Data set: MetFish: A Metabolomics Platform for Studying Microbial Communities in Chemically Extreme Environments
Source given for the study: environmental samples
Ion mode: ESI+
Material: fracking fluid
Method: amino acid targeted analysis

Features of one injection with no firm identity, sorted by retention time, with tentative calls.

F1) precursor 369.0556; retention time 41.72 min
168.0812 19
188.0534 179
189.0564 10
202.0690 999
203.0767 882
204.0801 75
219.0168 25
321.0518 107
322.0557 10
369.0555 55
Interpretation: Likely formula C19H16N2S3 ([M+H]+, ion C19H17N2S3+). Estimated probability 0.77.
Peaks: 188.0534 C11H10NS+; 202.0690 C12H12NS+; 203.0767 C12H13NS+•; 321.0518 C18H13N2S2+; 369.0555 precursor

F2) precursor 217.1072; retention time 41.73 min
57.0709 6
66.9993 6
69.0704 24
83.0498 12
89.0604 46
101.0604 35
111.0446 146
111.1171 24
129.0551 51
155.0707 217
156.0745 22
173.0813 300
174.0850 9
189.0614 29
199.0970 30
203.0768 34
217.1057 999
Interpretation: Candidate ion formulas, none certain: C10H17O5+ 0.84. If right, neutral C10H16O5, [M+H]+. Assuming C10H17O5+: peaks explained: 199.0970 C10H15O4+, 173.0813 C8H13O4+, 155.0707 C8H11O3+, 129.0551 C6H9O3+, 111.1171 C8H15+, 111.0446 C6H7O2+, 101.0604 C5H9O2+, 89.0604 C4H9O2+, 69.0704 C5H9+. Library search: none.

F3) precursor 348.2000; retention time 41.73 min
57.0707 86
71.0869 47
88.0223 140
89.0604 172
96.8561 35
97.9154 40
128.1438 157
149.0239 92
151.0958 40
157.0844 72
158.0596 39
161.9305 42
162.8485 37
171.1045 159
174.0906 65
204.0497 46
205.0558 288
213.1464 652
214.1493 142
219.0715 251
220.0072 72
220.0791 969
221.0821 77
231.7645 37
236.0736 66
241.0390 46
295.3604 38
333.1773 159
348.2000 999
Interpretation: Small ions: 128.1438 C8H18N+, 89.0604 C4H9O2+, 57.0707 C4H9+. No formula scored well. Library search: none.
